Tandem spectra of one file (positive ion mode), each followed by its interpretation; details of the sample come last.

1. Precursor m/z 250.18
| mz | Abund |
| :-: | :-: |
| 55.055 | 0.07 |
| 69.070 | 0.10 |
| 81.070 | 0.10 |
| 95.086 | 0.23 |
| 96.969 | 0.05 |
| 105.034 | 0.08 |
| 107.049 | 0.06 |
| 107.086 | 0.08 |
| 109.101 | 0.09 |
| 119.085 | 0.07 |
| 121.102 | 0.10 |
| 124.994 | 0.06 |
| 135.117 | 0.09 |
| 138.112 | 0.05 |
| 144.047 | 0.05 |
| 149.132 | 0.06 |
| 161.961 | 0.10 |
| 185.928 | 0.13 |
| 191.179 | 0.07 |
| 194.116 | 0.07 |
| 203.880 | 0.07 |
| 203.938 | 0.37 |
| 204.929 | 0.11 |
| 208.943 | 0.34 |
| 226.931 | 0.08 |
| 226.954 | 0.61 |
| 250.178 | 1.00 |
Likely inorganic or metal-containing ion. tR 233 s.

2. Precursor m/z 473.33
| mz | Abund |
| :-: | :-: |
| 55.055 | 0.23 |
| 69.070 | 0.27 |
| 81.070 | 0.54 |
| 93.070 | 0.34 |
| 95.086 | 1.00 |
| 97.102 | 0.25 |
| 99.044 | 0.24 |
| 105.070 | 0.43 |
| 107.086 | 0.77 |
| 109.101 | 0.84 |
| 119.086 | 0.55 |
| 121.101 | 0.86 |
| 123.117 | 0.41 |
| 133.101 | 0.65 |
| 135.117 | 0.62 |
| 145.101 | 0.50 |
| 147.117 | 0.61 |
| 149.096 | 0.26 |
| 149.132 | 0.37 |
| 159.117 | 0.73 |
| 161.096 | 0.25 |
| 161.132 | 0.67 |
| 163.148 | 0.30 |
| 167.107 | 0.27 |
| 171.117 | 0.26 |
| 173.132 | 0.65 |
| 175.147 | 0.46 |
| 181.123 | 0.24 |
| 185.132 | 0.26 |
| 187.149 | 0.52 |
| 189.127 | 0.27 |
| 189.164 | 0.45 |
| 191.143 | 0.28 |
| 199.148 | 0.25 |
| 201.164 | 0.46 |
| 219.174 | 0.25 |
Small ions: 171.117 C13H15+, 119.086 C9H11+, 109.101 C8H13+, 107.086 C8H11+, 105.070 C8H9+, 99.044 C5H7O2+, 97.102 C7H13+, 95.086 C7H11+, 93.070 C7H9+, 81.070 C6H9+, 69.070 C5H9+, 55.055 C4H7+. tR 233 s.

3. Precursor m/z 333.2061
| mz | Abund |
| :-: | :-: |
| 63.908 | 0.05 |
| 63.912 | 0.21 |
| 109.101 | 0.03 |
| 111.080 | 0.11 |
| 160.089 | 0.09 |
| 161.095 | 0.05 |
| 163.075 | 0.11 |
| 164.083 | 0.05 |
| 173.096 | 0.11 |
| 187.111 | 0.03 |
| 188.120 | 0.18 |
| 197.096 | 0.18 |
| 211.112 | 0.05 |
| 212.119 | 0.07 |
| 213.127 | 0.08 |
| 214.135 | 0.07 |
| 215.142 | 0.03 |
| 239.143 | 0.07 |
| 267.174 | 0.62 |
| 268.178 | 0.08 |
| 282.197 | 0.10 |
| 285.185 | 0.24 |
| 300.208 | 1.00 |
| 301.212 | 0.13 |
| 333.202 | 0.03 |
Small ions: 111.080 C7H11O+. tR 234 s.

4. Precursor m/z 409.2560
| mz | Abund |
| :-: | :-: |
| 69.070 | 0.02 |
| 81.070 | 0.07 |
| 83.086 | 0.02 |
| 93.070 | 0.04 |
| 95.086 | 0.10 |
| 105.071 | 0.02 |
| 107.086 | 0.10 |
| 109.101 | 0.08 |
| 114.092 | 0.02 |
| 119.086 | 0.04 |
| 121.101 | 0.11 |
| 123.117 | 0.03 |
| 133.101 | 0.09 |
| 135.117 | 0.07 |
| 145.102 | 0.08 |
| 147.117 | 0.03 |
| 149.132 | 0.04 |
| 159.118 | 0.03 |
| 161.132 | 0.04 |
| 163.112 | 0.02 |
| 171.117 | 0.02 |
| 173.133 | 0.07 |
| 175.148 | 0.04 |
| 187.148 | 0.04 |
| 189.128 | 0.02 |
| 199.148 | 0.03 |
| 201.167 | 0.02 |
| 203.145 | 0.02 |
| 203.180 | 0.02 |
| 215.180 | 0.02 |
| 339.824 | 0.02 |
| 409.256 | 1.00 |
Small ions: 171.117 C13H15+, 163.112 C11H15O+, 119.086 C9H11+, 114.092 C6H12NO+, 109.101 C8H13+, 107.086 C8H11+, 105.071 C8H9+, 95.086 C7H11+, 93.070 C7H9+, 83.086 C6H11+, 81.070 C6H9+, 69.070 C5H9+. tR 240 s.

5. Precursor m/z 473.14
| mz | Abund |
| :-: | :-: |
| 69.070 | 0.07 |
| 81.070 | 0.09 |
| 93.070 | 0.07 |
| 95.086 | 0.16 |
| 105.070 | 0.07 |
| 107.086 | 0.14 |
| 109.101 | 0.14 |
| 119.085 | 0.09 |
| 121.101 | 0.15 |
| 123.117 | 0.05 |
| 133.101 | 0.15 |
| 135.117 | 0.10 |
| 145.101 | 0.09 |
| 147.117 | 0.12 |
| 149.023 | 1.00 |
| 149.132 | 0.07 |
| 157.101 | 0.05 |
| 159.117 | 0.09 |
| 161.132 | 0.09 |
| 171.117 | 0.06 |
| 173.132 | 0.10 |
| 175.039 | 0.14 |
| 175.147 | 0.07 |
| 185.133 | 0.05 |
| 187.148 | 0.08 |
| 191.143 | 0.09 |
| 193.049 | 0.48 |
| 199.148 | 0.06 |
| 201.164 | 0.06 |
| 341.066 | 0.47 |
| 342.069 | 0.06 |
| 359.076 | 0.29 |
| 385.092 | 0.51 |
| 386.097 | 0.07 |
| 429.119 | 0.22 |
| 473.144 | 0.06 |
Small ions: 171.117 C13H15+, 119.085 C9H11+, 109.101 C8H13+, 107.086 C8H11+, 105.070 C8H9+, 95.086 C7H11+, 93.070 C7H9+, 81.070 C6H9+, 69.070 C5H9+. tR 243 s.

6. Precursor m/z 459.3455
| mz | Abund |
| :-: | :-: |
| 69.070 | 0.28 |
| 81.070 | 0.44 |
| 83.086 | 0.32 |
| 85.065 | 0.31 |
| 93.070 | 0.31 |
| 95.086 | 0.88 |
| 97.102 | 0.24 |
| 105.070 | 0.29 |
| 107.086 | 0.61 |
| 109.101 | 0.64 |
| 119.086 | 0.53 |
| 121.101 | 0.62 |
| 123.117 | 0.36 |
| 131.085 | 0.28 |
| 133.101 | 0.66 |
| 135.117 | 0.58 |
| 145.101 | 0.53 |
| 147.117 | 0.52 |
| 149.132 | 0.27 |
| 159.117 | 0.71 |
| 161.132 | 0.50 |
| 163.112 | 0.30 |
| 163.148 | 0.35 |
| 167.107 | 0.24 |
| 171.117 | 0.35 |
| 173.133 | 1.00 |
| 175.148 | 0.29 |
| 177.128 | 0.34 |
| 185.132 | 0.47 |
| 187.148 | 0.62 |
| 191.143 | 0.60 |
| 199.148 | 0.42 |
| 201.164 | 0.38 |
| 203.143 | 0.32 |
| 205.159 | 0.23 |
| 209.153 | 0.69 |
Small ions: 171.117 C13H15+, 131.085 C10H11+, 119.086 C9H11+, 109.101 C8H13+, 107.086 C8H11+, 105.070 C8H9+, 97.102 C7H13+, 95.086 C7H11+, 93.070 C7H9+, 85.065 C5H9O+, 83.086 C6H11+, 81.070 C6H9+, 69.070 C5H9+. tR 247 s.

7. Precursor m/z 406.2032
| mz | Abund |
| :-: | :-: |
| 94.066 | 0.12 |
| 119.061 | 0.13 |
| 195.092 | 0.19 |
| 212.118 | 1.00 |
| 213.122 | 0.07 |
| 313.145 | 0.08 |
Small ions: 119.061 C7H7N2+, 94.066 C6H8N+. tR 249 s.

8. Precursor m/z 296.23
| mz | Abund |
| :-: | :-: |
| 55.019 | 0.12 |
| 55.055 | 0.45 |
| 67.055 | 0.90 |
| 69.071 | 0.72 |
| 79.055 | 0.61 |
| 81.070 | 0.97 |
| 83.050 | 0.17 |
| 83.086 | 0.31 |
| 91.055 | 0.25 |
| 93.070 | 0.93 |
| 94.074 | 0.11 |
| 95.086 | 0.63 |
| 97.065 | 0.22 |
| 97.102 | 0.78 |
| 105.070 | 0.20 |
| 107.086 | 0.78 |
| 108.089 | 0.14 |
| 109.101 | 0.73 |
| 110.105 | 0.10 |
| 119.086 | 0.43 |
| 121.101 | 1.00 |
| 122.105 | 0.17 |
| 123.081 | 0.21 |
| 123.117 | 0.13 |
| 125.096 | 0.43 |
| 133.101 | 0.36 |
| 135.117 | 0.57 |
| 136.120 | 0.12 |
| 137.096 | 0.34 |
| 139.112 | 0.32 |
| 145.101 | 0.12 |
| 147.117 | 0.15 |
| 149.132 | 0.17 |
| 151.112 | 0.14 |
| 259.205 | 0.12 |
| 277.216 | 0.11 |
Composition C18H31O3+; not identified further. The selected precursor is its M+1 isotope peak. tR 255 s.

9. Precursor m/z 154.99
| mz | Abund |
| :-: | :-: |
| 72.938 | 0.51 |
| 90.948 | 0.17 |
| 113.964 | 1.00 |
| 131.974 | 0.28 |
Likely inorganic or metal-containing ion. tR 256 s.

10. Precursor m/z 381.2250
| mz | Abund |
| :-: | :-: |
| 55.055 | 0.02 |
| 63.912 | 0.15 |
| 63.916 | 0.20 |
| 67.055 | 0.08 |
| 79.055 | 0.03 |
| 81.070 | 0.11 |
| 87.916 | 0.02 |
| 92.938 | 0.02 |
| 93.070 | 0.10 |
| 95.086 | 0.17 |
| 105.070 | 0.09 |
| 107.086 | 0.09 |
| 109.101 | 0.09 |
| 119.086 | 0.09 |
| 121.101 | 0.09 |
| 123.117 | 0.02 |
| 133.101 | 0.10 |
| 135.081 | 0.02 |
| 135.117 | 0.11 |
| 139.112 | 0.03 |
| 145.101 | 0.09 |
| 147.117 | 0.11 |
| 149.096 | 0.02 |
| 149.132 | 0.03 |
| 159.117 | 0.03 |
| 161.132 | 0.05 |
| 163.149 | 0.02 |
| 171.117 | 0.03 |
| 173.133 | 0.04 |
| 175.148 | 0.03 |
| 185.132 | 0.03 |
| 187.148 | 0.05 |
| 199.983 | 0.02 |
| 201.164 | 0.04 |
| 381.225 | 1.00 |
Small ions: 171.117 C13H15+, 149.096 C10H13O+, 135.081 C9H11O+, 119.086 C9H11+, 109.101 C8H13+, 107.086 C8H11+, 105.070 C8H9+, 95.086 C7H11+, 93.070 C7H9+, 81.070 C6H9+, 79.055 C6H7+, 67.055 C5H7+, 55.055 C4H7+. tR 269 s.

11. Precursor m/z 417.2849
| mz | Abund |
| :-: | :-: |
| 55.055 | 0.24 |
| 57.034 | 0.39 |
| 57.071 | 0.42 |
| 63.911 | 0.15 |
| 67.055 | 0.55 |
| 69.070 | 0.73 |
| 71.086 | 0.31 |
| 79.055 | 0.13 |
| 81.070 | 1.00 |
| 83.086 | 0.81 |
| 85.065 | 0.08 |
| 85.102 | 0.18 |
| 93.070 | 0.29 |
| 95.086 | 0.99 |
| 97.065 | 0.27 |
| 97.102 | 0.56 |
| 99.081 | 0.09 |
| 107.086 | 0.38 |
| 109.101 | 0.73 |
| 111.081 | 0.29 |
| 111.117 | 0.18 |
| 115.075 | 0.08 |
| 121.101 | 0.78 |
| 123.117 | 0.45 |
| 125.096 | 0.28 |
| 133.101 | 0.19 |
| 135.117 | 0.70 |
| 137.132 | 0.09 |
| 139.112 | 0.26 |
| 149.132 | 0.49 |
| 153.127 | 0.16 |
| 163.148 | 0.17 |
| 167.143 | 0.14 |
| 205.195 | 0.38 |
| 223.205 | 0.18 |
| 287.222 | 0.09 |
Small ions: 139.112 C9H15O+, 137.132 C10H17+, 125.096 C8H13O+, 115.075 C6H11O2+, 111.117 C8H15+, 111.081 C7H11O+, 109.101 C8H13+, 107.086 C8H11+, 99.081 C6H11O+, 97.102 C7H13+, 97.065 C6H9O+, 95.086 C7H11+, 93.070 C7H9+, 85.102 C6H13+, 85.065 C5H9O+, 83.086 C6H11+, 81.070 C6H9+, 79.055 C6H7+, 71.086 C5H11+, 69.070 C5H9+, 67.055 C5H7+, 57.071 C4H9+, 57.034 C3H5O+, 55.055 C4H7+. tR 269 s.

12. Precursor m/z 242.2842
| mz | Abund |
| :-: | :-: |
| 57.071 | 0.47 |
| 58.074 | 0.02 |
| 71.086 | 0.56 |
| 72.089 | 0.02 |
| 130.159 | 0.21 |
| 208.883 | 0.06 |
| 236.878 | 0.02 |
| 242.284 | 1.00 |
Small ions: 130.159 C8H20N+, 71.086 C5H11+, 57.071 C4H9+. tR 270 s.

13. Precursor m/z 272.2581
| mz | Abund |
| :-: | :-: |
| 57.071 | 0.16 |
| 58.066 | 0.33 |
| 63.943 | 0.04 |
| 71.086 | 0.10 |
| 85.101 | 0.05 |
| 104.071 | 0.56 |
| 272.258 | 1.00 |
Small ions: 104.071 C4H10NO2+, 85.101 C6H13+, 71.086 C5H11+, 58.066 C3H8N+, 57.071 C4H9+. tR 271 s.

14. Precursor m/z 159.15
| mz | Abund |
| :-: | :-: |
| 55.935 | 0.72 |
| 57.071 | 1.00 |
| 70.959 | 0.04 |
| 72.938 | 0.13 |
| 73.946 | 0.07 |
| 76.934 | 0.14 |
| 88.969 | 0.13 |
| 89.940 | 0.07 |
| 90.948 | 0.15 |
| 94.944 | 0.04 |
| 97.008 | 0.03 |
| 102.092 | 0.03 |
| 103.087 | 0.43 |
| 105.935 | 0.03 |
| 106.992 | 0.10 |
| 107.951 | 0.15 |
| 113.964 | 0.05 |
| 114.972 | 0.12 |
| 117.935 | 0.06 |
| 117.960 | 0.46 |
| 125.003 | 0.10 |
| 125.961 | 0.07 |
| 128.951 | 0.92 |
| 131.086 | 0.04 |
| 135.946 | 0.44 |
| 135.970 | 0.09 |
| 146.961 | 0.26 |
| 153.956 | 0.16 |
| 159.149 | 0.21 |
Small ions: 103.087 C4H11N2O+, 57.071 C4H9+. tR 272 s.

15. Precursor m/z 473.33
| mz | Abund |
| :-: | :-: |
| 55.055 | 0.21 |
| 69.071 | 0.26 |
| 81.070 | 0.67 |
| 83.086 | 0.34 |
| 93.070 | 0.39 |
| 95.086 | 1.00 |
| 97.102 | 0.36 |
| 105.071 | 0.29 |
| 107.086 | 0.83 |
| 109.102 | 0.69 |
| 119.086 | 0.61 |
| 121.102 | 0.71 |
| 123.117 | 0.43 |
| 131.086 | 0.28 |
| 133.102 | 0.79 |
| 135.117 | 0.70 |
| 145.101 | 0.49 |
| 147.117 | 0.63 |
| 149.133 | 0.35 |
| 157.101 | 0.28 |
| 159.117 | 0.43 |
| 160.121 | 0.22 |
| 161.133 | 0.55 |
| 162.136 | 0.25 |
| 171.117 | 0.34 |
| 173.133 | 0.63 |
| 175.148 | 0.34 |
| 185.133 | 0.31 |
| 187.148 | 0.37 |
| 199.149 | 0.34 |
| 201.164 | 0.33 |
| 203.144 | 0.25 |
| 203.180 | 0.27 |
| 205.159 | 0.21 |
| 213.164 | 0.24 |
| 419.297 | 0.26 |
Small ions: 171.117 C13H15+, 157.101 C12H13+, 131.086 C10H11+, 119.086 C9H11+, 109.102 C8H13+, 107.086 C8H11+, 105.071 C8H9+, 97.102 C7H13+, 95.086 C7H11+, 93.070 C7H9+, 83.086 C6H11+, 81.070 C6H9+, 69.071 C5H9+, 55.055 C4H7+. tR 273 s.

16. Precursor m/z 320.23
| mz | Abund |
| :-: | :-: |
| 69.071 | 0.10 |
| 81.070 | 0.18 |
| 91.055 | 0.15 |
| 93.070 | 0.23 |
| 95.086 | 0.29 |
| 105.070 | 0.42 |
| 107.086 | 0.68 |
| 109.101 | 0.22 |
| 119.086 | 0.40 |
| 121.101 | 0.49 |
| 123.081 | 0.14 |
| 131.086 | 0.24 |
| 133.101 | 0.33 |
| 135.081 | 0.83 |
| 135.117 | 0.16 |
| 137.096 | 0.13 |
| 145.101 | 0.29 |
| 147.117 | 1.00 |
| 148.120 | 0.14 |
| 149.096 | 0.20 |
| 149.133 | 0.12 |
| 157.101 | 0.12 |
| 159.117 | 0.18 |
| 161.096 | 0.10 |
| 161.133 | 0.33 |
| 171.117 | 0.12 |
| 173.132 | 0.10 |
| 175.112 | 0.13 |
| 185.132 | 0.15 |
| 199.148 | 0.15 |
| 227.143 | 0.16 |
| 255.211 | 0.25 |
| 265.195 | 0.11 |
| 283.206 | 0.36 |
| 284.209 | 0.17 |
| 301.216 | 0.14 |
Tentative composition C20H31O3+. The selected precursor is its M+1 isotope peak. tR 274 s.

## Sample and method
Sample origin: Euphorbiaceae
MS platform: Q-Exactive Plus
Preparation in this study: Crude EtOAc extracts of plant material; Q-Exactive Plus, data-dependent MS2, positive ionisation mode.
Setting: New Caledonia
Method: Q-Exactive Plus, ddMS2, positive mode
Extract: ethyl acetate
Material: plant crude extract
Data set: New Caledonian Euphorbiaceae part1
Repository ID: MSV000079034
